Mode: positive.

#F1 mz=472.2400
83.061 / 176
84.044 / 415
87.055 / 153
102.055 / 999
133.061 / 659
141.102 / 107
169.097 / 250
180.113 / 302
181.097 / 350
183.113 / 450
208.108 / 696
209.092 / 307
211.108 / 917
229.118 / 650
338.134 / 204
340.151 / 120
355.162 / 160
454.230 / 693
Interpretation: Ion C20H34N5O8+, likely [M+H]+ of C20H33N5O8; structure open. Confidence 0.71. Observed at 1.2 min.
Annotated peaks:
- m/z 454.230 C20H32N5O7+
- m/z 355.162 C15H23N4O6+
- m/z 340.151 C15H22N3O6+
- m/z 338.134 C15H20N3O6+
- m/z 229.118 C10H17N2O4+
- m/z 211.108 C10H15N2O3+
- m/z 209.092 C10H13N2O3+
- m/z 208.108 C10H14N3O2+
- m/z 183.113 C9H15N2O2+
- m/z 181.097 C9H13N2O2+
- m/z 180.113 C9H14N3O+
- m/z 169.097 C8H13N2O2+
- m/z 141.102 C7H13N2O+
- m/z 133.061 C4H9N2O3+
- m/z 102.055 C4H8NO2+
- m/z 87.055 C3H7N2O+
- m/z 84.044 C4H6NO+
- m/z 83.061 C4H7N2+
Chance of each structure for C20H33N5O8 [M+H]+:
- CC(C)C(NC(=O)C(CCC(=O)O)NC(=O)C1CCCN1C(=O)C(N)CCC(N)=O)C(=O)O (in silico): 0.13
- CC(C)C(NC(=O)C(CCC(=O)O)NC(=O)C(CCC(N)=O)NC(=O)C1CCCN1)C(=O)O (in silico): 0.03
- not listed: 0.84

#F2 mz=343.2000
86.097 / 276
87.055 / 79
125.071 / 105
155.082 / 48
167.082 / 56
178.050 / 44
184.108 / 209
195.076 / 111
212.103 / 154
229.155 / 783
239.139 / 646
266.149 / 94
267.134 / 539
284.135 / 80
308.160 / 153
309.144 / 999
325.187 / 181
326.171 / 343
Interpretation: Tentative composition C15H27N4O5+. Confidence 0.77. Observed at 1.2 min.
Annotated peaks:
- m/z 326.171 C15H24N3O5+
- m/z 325.187 C15H25N4O4+
- m/z 308.160 C15H22N3O4+
- m/z 267.134 C13H19N2O4+
- m/z 266.149 C13H20N3O3+
- m/z 239.139 C12H19N2O3+
- m/z 229.155 C11H21N2O3+
- m/z 212.103 C9H14N3O3+
- m/z 195.076 C9H11N2O3+
- m/z 184.108 C8H14N3O2+
- m/z 178.050 C9H8NO3+
- m/z 167.082 C8H11N2O2+
- m/z 155.082 C7H11N2O2+
- m/z 125.071 C6H9N2O+
- m/z 87.055 C3H7N2O+
- m/z 86.097 C5H12N+

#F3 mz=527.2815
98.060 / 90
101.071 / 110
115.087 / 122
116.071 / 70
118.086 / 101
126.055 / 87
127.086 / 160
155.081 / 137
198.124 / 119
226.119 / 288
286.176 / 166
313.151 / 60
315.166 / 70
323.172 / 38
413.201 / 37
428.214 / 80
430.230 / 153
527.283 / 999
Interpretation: Ion C23H39N6O8+, likely [M+H]+ of C23H38N6O8; structure open. This scan alone may not settle the call. Confidence 0.90. Observed at 1.2 min.
Annotated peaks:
- m/z 527.283 C23H39N6O8+ precursor
- m/z 430.230 C18H32N5O7+
- m/z 428.214 C18H30N5O7+
- m/z 413.201 C18H29N4O7+
- m/z 315.166 C13H23N4O5+
- m/z 313.151 C13H21N4O5+
- m/z 286.176 C13H24N3O4+
- m/z 226.119 C10H16N3O3+
- m/z 198.124 C9H16N3O2+
- m/z 155.081 C7H11N2O2+
- m/z 127.086 C6H11N2O+
- m/z 126.055 C6H8NO2+
- m/z 118.086 C5H12NO2+
- m/z 116.071 C5H10NO2+
- m/z 115.087 C5H11N2O+
- m/z 101.071 C4H9N2O+
- m/z 98.060 C5H8NO+
Chance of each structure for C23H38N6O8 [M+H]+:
- CC(C)C(NC(=O)C(CO)NC(=O)C(CCC(N)=O)NC(=O)C1CCCN1C(=O)C1CCCN1)C(=O)O (in silico): 0.17
- not listed: 0.83

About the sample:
Sample origin: Bacillus subtilis
Mass spectrometer: Q Exactive
Genotype: wild type
Time: 96 h
Medium: LB agar
Data set: Pseud Bac timecourse 2
Accession: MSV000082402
